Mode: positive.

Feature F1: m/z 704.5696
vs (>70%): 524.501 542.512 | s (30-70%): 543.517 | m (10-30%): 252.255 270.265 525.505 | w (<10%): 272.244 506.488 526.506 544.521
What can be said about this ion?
Likely formula C39H77NO9 ([M+H]+, ion C39H78NO9+). Confidence 0.90. Elutes at 8.6 min.
Peak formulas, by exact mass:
- 542.512 C33H68NO4+ (C6H10O5 lost)
- 524.501 C33H66NO3+ (C6H12O6 lost)

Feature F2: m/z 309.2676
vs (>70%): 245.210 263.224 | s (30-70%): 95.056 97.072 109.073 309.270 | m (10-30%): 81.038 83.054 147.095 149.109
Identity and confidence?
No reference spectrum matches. No formula scored well. Losses from the precursor: C2H6O to 263.224. Elutes at 8.2 min.

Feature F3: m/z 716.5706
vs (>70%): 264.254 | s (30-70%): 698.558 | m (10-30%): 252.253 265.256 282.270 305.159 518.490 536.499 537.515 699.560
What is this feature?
Ion formula C40H78NO9+; adduct and structure open. Elutes at 8.7 min.

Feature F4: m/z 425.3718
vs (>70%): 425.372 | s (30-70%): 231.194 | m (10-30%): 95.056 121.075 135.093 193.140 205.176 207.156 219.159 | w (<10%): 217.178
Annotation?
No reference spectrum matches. No formula scored well. Elutes at 8.7 min.

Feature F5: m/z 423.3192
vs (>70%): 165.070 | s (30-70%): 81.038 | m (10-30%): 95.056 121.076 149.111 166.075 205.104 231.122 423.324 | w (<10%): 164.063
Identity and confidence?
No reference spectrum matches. No formula scored well. By mass alone: 121.076 C7H9N2+. Elutes at 8.5 min.

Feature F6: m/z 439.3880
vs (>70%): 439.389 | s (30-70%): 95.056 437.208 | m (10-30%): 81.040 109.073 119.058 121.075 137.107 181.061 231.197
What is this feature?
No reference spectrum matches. No formula scored well. By mass alone: 137.107 C8H13N2+. Elutes at 8.7 min.

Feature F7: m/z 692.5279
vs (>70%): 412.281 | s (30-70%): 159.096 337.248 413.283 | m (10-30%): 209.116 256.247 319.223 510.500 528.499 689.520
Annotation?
Ion formula probably C37H75NO8P+. This scan alone may not settle the call. Elutes at 8.3 min.

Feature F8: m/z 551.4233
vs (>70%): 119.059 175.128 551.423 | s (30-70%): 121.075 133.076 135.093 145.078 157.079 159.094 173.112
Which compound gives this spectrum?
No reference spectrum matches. No formula scored well. By mass alone: 133.076 C8H9N2+, 121.075 C7H9N2+. Elutes at 8.2 min.

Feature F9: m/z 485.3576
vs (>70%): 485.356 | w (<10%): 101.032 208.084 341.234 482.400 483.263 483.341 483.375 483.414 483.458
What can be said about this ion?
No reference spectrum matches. No formula scored well. Elutes at 8.3 min.

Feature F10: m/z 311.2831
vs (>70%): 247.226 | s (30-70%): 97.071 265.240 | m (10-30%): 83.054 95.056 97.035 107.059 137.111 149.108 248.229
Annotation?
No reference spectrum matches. No formula scored well. Losses from the precursor: C2H6O to 265.240. Elutes at 8.6 min.

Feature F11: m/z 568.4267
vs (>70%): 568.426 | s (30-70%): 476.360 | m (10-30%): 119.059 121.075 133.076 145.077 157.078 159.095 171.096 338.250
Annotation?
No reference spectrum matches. No formula scored well. By mass alone: 133.076 C8H9N2+. Elutes at 8.2 min.

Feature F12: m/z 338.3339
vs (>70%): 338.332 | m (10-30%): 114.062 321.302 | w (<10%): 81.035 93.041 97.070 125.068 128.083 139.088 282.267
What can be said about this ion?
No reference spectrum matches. No formula scored well. Elutes at 8.2 min.

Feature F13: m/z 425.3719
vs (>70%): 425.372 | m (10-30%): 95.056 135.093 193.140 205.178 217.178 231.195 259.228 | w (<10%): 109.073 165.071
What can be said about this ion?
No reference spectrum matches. No formula scored well. By mass alone: 165.071 C13H9+. Elutes at 8.7 min.

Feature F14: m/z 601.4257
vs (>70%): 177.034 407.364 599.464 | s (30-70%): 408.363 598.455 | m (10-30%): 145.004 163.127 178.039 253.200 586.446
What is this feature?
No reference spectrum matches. No formula scored well. Elutes at 8.4 min.

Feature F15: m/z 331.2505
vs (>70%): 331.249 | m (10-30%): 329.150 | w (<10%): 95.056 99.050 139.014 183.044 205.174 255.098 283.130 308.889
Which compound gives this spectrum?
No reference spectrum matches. No formula scored well. Elutes at 8.2 min.

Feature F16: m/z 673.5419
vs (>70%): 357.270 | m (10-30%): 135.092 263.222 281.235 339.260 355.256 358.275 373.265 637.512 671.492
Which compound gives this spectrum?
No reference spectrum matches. No formula scored well. Elutes at 8.5 min.

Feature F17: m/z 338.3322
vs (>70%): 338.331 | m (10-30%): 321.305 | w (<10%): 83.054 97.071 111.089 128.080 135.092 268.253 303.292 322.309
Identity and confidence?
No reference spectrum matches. No formula scored well. Losses from the precursor: NH3 to 321.305. By mass alone: 135.092 C8H11N2+. Elutes at 8.2 min.

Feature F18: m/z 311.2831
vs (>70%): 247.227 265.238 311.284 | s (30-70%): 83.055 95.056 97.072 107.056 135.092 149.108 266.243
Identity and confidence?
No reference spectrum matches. No formula scored well. Elutes at 8.6 min.

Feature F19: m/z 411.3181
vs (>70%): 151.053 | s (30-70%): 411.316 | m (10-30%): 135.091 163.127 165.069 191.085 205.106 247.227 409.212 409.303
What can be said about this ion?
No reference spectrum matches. No formula scored well. Elutes at 8.3 min.

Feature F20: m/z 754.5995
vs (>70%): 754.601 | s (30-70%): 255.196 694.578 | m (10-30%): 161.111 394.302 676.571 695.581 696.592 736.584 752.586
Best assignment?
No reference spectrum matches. No formula scored well. Losses from the precursor: H2O to 736.584. Elutes at 8.7 min.

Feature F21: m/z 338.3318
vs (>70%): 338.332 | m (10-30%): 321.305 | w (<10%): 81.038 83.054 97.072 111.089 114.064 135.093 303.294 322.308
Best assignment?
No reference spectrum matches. No formula scored well. Losses from the precursor: NH3 to 321.305, H2O + NH3 to 303.294. Elutes at 8.3 min.

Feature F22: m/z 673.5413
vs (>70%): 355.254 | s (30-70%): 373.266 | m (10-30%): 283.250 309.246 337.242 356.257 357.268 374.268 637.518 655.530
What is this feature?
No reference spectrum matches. No formula scored well. Losses from the precursor: H2O to 655.530, 2 H2O to 637.518. Elutes at 8.5 min.

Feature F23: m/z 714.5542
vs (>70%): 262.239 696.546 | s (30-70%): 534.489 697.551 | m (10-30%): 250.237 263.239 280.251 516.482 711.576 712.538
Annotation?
Likely formula C40H75NO9 ([M+H]+, ion C40H76NO9+). Elutes at 8.4 min.

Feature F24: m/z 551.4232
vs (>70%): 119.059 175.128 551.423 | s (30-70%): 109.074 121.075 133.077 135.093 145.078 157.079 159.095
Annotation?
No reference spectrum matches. No formula scored well. By mass alone: 121.075 C7H9N2+. Elutes at 8.2 min.

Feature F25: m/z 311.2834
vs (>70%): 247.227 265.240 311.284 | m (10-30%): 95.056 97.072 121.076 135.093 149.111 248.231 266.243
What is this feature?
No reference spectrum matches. No formula scored well. Losses from the precursor: C2H6O to 265.240. Elutes at 8.6 min.

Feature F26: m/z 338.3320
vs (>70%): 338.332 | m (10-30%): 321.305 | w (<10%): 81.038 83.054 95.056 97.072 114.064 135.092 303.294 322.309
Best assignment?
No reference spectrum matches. No formula scored well. Losses from the precursor: NH3 to 321.305, H2O + NH3 to 303.294. By mass alone: 135.092 C8H11N2+. Elutes at 8.2 min.

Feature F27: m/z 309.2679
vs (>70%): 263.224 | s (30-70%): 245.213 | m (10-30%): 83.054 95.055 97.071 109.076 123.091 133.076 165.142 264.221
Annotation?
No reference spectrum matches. No formula scored well. Losses from the precursor: C2H6O to 263.224. By mass alone: 109.076 C6H9N2+. Elutes at 8.2 min.

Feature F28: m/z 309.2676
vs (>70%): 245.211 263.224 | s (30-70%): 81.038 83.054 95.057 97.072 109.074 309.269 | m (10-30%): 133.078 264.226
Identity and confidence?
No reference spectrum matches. No formula scored well. Losses from the precursor: C2H6O to 263.224. Elutes at 8.2 min.

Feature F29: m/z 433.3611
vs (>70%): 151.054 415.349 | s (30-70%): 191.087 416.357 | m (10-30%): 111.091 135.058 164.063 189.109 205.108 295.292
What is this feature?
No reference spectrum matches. No formula scored well. Losses from the precursor: H2O to 415.349. Elutes at 8.3 min.

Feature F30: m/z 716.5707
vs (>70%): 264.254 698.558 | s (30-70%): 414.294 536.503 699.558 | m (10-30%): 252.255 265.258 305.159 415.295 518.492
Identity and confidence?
Ion formula C40H78NO9+; adduct and structure open. Elutes at 8.7 min.

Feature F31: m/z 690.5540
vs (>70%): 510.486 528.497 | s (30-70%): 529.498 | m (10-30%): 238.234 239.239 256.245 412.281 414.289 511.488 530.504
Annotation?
Likely the lipid HexCer 32:0;O3 (C38H75NO9, [M+H]+). Elutes at 8.4 min.

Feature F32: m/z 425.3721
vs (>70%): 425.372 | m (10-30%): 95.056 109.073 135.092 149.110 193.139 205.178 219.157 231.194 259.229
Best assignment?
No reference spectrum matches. No formula scored well. By mass alone: 135.092 C8H11N2+. Elutes at 8.6 min.

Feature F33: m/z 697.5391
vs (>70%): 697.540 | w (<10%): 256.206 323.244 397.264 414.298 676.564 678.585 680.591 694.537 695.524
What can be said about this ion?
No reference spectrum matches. Candidate ion formulas, none certain: C39H73N2O8+, score 0.16. Elutes at 8.7 min.

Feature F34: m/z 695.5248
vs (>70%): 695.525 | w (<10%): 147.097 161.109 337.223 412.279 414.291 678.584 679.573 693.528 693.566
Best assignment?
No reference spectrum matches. No formula scored well. Elutes at 8.5 min.

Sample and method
Species: Homo sapiens
MS platform: maXis
This injection: treatment: storage in 100% ethanol; material: feces on swab
Dataset: 20200205 FecalKit LCMS Evaluation
